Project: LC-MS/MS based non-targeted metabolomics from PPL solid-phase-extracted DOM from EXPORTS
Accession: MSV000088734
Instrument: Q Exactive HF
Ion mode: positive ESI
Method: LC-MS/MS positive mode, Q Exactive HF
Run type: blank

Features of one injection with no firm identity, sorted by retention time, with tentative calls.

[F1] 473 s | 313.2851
303.3312 15
216.8131 50
185.0968 7
110.9100 6
96.0328 7
80.9484 7
74.0971 100 C4H12N+
57.0705 10 C4H9+
Call: Ion formula probably C18H37N2O2+. (p = 0.65)

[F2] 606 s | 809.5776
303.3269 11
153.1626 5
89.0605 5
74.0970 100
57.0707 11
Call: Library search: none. No confident formula. Small ions: 89.0605 C4H9O2+, 74.0970 C4H12N+.

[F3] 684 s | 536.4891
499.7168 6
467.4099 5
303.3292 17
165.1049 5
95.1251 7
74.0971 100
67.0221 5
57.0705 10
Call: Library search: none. No confident formula. Small ions: 74.0971 C4H12N+, 57.0705 C4H9+.
